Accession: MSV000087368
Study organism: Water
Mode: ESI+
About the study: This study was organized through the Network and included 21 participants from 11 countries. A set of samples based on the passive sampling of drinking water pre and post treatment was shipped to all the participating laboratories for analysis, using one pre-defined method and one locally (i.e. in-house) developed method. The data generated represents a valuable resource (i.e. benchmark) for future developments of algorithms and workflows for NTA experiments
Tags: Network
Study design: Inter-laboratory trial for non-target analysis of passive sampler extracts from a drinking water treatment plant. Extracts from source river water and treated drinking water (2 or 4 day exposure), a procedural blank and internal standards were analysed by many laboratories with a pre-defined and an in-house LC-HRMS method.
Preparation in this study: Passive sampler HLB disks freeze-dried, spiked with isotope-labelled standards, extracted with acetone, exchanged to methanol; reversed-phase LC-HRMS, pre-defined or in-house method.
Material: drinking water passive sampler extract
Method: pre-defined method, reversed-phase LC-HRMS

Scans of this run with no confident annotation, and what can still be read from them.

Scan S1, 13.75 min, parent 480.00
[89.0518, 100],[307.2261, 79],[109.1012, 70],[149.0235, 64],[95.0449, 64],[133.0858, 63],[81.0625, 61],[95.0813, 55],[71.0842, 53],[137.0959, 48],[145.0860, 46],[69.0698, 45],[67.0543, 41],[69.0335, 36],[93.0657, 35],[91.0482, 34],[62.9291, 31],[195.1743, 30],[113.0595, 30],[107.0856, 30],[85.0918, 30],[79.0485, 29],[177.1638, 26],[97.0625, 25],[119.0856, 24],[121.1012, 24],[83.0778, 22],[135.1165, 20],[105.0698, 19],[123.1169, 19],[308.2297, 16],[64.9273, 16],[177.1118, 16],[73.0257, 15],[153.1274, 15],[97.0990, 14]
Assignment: Small ions: 153.1274 C10H17O+, 145.0860 C7H13O3+, 137.0959 C9H13O+, 135.1165 C10H15+, 133.0858 C6H13O3+, 123.1169 C9H15+, 121.1012 C9H13+, 119.0856 C9H11+, 113.0595 C6H9O2+, 109.1012 C8H13+, 107.0856 C8H11+, 105.0698 C8H9+, 69.0698 C5H9+, 69.0335 C4H5O+, 67.0543 C5H7+. Often a marker: 133.0858 (polyethylene glycol unit); isomers are possible. No confident formula. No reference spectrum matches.

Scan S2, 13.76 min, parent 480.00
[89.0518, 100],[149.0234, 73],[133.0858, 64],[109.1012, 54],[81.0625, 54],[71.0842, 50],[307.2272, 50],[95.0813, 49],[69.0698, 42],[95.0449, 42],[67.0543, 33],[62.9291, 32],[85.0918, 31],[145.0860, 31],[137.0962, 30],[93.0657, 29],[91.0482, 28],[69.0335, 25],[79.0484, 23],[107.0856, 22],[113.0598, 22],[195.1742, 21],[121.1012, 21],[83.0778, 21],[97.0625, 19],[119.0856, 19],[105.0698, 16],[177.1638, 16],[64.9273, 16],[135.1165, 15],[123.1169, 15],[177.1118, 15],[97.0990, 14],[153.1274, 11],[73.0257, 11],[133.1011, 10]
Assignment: Small ions: 153.1274 C10H17O+, 145.0860 C7H13O3+, 137.0962 C9H13O+, 135.1165 C10H15+, 133.1011 C10H13+, 133.0858 C6H13O3+, 123.1169 C9H15+, 121.1012 C9H13+, 119.0856 C9H11+, 113.0598 C6H9O2+, 109.1012 C8H13+, 107.0856 C8H11+, 105.0698 C8H9+, 69.0698 C5H9+, 69.0335 C4H5O+, 67.0543 C5H7+. Often a marker: 133.0858 (polyethylene glycol unit); isomers are possible. No confident formula. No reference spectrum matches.

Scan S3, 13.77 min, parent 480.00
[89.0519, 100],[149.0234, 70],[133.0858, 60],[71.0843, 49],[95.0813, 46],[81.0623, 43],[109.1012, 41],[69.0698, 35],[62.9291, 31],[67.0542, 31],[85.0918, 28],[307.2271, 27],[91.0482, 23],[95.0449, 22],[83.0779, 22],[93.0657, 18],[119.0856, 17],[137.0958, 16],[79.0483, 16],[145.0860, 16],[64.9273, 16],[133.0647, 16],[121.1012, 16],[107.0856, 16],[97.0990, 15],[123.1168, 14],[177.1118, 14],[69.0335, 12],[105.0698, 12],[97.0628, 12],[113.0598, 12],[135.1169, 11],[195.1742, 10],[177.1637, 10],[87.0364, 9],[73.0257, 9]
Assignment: Small ions: 145.0860 C7H13O3+, 137.0958 C9H13O+, 135.1169 C10H15+, 133.0858 C6H13O3+, 123.1168 C9H15+, 121.1012 C9H13+, 119.0856 C9H11+, 113.0598 C6H9O2+, 109.1012 C8H13+, 107.0856 C8H11+, 105.0698 C8H9+, 69.0698 C5H9+, 69.0335 C4H5O+, 67.0542 C5H7+. Often a marker: 133.0858 (polyethylene glycol unit); isomers are possible. No confident formula. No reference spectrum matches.

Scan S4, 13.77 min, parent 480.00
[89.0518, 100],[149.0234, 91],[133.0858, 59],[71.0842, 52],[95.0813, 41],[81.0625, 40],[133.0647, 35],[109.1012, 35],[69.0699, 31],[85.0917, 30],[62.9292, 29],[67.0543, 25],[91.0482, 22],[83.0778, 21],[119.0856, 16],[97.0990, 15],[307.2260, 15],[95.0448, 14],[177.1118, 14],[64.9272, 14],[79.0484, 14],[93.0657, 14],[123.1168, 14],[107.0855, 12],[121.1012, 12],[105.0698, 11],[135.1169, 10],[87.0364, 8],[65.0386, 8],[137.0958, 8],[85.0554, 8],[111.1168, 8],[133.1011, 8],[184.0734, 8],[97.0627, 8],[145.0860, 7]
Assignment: Small ions: 145.0860 C7H13O3+, 137.0958 C9H13O+, 135.1169 C10H15+, 133.1011 C10H13+, 133.0858 C6H13O3+, 123.1168 C9H15+, 121.1012 C9H13+, 119.0856 C9H11+, 111.1168 C8H15+, 109.1012 C8H13+, 107.0855 C8H11+, 105.0698 C8H9+, 69.0699 C5H9+, 67.0543 C5H7+, 65.0386 C5H5+. Often a marker: 133.0858 (polyethylene glycol unit); isomers are possible. No confident formula. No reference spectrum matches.

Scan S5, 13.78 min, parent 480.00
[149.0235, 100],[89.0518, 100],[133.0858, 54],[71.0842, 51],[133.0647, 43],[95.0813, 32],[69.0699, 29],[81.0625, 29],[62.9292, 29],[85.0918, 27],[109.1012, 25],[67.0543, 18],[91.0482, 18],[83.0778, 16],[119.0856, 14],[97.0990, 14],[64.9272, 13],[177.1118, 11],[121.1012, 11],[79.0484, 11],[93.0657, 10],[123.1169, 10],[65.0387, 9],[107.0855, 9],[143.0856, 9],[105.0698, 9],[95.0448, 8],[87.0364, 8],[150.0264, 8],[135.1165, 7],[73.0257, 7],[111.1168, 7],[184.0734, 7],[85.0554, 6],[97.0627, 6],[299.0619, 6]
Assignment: Small ions: 143.0856 C11H11+, 135.1165 C10H15+, 133.0858 C6H13O3+, 123.1169 C9H15+, 121.1012 C9H13+, 119.0856 C9H11+, 111.1168 C8H15+, 109.1012 C8H13+, 107.0855 C8H11+, 105.0698 C8H9+, 69.0699 C5H9+, 67.0543 C5H7+, 65.0387 C5H5+. Often a marker: 133.0858 (polyethylene glycol unit); isomers are possible. No confident formula. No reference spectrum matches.

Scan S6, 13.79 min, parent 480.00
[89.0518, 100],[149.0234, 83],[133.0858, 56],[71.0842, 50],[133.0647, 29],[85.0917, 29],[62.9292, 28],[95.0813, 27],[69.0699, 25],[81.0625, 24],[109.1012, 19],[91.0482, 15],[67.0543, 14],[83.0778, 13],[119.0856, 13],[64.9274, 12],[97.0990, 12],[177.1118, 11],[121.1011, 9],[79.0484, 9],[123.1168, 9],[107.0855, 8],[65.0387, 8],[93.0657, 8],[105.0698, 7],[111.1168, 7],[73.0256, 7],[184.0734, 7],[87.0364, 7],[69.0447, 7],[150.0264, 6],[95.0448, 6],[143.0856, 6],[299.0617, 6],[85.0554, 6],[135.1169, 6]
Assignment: Small ions: 143.0856 C11H11+, 135.1169 C10H15+, 133.0858 C6H13O3+, 123.1168 C9H15+, 121.1011 C9H13+, 119.0856 C9H11+, 111.1168 C8H15+, 109.1012 C8H13+, 107.0855 C8H11+, 105.0698 C8H9+, 69.0699 C5H9+, 69.0447 C3H5N2+, 67.0543 C5H7+, 65.0387 C5H5+. Often a marker: 133.0858 (polyethylene glycol unit); isomers are possible. No confident formula. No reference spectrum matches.

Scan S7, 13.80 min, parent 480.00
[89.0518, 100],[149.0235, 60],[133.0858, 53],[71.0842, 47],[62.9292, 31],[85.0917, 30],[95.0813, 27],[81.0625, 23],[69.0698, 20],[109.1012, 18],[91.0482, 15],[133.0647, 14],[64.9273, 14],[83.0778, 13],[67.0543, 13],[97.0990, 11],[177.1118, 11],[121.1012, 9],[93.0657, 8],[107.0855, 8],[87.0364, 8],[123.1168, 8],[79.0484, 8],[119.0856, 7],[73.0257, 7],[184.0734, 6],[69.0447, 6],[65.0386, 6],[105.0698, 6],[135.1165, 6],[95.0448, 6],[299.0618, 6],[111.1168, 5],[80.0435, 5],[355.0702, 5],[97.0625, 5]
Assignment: Small ions: 135.1165 C10H15+, 133.0858 C6H13O3+, 123.1168 C9H15+, 121.1012 C9H13+, 119.0856 C9H11+, 111.1168 C8H15+, 109.1012 C8H13+, 107.0855 C8H11+, 105.0698 C8H9+, 69.0698 C5H9+, 69.0447 C3H5N2+, 67.0543 C5H7+, 65.0386 C5H5+. Often a marker: 133.0858 (polyethylene glycol unit); isomers are possible. No confident formula. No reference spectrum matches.

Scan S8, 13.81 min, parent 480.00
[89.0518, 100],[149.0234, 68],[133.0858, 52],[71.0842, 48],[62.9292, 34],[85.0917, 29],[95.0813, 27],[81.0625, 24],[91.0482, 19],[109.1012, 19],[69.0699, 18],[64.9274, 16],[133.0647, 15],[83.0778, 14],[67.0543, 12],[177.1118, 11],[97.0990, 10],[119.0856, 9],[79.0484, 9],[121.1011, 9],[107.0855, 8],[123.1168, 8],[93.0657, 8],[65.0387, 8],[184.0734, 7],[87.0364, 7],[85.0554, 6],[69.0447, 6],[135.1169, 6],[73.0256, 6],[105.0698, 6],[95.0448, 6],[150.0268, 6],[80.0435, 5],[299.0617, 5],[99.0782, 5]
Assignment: Small ions: 135.1169 C10H15+, 133.0858 C6H13O3+, 123.1168 C9H15+, 121.1011 C9H13+, 119.0856 C9H11+, 109.1012 C8H13+, 107.0855 C8H11+, 105.0698 C8H9+, 69.0699 C5H9+, 69.0447 C3H5N2+, 67.0543 C5H7+, 65.0387 C5H5+. Often a marker: 133.0858 (polyethylene glycol unit); isomers are possible. No confident formula. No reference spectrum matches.

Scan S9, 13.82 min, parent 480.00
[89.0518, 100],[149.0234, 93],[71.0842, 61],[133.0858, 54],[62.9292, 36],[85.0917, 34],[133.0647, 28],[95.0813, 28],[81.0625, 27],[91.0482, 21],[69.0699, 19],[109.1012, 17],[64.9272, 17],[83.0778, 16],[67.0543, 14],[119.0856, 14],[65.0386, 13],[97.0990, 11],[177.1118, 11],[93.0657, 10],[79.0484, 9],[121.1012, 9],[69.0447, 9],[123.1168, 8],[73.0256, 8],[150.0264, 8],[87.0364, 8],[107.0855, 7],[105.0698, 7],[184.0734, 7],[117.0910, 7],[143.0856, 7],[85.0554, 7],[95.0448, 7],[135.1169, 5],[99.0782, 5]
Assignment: Small ions: 143.0856 C11H11+, 135.1169 C10H15+, 133.0858 C6H13O3+, 123.1168 C9H15+, 121.1012 C9H13+, 119.0856 C9H11+, 117.0910 C6H13O2+, 109.1012 C8H13+, 107.0855 C8H11+, 105.0698 C8H9+, 69.0699 C5H9+, 69.0447 C3H5N2+, 67.0543 C5H7+, 65.0386 C5H5+. Often a marker: 133.0858 (polyethylene glycol unit); isomers are possible. No confident formula. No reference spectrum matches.

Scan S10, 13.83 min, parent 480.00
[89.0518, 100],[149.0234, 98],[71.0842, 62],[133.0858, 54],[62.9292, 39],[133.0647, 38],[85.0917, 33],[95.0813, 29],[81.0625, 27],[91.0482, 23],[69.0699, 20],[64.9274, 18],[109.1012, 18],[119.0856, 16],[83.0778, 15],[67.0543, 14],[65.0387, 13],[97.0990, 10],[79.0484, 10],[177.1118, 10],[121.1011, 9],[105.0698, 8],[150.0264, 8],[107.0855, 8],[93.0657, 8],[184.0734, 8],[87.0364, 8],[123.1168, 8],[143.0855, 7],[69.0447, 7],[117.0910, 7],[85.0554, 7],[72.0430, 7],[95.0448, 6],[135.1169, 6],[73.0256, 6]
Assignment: Small ions: 143.0855 C11H11+, 135.1169 C10H15+, 133.0858 C6H13O3+, 123.1168 C9H15+, 121.1011 C9H13+, 119.0856 C9H11+, 117.0910 C6H13O2+, 109.1012 C8H13+, 107.0855 C8H11+, 105.0698 C8H9+, 69.0699 C5H9+, 69.0447 C3H5N2+, 67.0543 C5H7+, 65.0387 C5H5+. Often a marker: 133.0858 (polyethylene glycol unit); isomers are possible. No confident formula. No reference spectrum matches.

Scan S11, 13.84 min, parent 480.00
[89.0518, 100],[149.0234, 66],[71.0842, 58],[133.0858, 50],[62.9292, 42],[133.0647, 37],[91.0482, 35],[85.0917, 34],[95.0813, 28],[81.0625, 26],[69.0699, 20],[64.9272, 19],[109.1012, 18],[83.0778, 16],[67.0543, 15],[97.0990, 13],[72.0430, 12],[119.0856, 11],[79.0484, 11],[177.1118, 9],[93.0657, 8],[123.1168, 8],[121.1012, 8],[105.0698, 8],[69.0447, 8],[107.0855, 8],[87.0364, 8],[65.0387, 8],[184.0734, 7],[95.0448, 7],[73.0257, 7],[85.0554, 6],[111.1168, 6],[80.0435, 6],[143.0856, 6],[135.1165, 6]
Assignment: Small ions: 143.0856 C11H11+, 135.1165 C10H15+, 133.0858 C6H13O3+, 123.1168 C9H15+, 121.1012 C9H13+, 119.0856 C9H11+, 111.1168 C8H15+, 109.1012 C8H13+, 107.0855 C8H11+, 105.0698 C8H9+, 69.0699 C5H9+, 69.0447 C3H5N2+, 67.0543 C5H7+, 65.0387 C5H5+. Often a marker: 133.0858 (polyethylene glycol unit); isomers are possible. No confident formula. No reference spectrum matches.

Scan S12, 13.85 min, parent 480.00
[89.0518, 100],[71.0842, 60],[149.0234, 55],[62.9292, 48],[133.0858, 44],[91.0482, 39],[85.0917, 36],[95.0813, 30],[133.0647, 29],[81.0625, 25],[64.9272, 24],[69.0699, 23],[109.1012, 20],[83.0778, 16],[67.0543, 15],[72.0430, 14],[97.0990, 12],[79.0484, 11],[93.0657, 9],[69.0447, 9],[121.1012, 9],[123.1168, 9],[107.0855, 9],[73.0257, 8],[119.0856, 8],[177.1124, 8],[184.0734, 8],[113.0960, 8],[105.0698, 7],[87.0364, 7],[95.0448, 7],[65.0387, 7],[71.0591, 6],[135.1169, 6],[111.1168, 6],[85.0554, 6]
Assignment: Small ions: 135.1169 C10H15+, 133.0858 C6H13O3+, 123.1168 C9H15+, 121.1012 C9H13+, 119.0856 C9H11+, 113.0960 C7H13O+, 111.1168 C8H15+, 109.1012 C8H13+, 107.0855 C8H11+, 105.0698 C8H9+, 69.0699 C5H9+, 69.0447 C3H5N2+, 67.0543 C5H7+, 65.0387 C5H5+. Often a marker: 133.0858 (polyethylene glycol unit); isomers are possible. No confident formula. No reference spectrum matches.

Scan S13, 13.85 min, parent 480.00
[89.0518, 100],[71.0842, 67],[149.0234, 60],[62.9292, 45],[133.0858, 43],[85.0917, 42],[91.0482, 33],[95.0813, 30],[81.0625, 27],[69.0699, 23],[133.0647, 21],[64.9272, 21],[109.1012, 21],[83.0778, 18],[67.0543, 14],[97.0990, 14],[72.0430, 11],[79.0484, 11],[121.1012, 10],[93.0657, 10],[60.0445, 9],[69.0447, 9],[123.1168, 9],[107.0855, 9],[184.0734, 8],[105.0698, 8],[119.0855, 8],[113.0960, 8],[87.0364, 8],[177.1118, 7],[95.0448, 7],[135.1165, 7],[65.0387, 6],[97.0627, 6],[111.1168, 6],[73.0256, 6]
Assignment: Small ions: 135.1165 C10H15+, 133.0858 C6H13O3+, 123.1168 C9H15+, 121.1012 C9H13+, 119.0855 C9H11+, 113.0960 C7H13O+, 111.1168 C8H15+, 109.1012 C8H13+, 107.0855 C8H11+, 105.0698 C8H9+, 69.0699 C5H9+, 69.0447 C3H5N2+, 67.0543 C5H7+, 65.0387 C5H5+, 60.0445 C2H6NO+. Often a marker: 133.0858 (polyethylene glycol unit); isomers are possible. No confident formula. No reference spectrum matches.

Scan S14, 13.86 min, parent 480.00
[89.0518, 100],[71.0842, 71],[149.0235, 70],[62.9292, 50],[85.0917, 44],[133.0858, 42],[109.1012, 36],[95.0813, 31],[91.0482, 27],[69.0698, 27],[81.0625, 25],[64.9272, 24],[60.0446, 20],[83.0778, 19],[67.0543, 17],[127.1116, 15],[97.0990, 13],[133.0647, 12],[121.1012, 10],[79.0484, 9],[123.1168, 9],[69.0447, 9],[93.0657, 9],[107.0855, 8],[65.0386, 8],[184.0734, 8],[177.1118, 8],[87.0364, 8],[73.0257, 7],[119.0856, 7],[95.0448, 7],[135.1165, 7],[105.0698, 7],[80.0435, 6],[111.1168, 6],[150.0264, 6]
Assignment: Small ions: 135.1165 C10H15+, 133.0858 C6H13O3+, 127.1116 C8H15O+, 123.1168 C9H15+, 121.1012 C9H13+, 119.0856 C9H11+, 111.1168 C8H15+, 109.1012 C8H13+, 107.0855 C8H11+, 105.0698 C8H9+, 69.0698 C5H9+, 69.0447 C3H5N2+, 67.0543 C5H7+, 65.0386 C5H5+, 60.0446 C2H6NO+. Often a marker: 133.0858 (polyethylene glycol unit); isomers are possible. No confident formula. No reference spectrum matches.

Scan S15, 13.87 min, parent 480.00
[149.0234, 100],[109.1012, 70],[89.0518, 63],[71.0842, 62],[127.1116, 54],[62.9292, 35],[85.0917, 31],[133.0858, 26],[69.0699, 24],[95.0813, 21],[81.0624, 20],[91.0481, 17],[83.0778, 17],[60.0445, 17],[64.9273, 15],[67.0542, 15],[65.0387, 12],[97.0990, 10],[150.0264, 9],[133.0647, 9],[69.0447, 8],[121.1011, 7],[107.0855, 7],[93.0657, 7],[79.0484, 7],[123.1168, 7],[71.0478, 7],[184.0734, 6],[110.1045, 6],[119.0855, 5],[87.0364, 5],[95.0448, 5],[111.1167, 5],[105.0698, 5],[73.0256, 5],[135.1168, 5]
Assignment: Small ions: 133.0858 C6H13O3+, 133.0647 C9H9O+, 127.1116 C8H15O+, 123.1168 C9H15+, 121.1011 C9H13+, 119.0855 C9H11+, 109.1012 C8H13+, 107.0855 C8H11+, 69.0699 C5H9+, 69.0447 C3H5N2+, 67.0542 C5H7+, 65.0387 C5H5+, 60.0445 C2H6NO+. Often a marker: 133.0858 (polyethylene glycol unit); isomers are possible. No confident formula. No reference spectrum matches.

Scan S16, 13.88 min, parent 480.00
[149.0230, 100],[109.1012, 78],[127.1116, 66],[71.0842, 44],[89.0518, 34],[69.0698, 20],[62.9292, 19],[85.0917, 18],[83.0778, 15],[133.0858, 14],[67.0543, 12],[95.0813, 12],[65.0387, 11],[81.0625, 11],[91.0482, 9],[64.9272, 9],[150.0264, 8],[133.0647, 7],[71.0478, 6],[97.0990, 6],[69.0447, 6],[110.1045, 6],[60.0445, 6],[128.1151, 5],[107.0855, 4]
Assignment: Small ions: 149.0230 C8H5O3+, 133.0858 C6H13O3+, 127.1116 C8H15O+, 109.1012 C8H13+, 69.0698 C5H9+, 69.0447 C3H5N2+, 67.0543 C5H7+, 65.0387 C5H5+, 60.0445 C2H6NO+. Often a marker: 149.0230 (phthalate); isomers are possible. No confident formula. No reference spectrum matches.
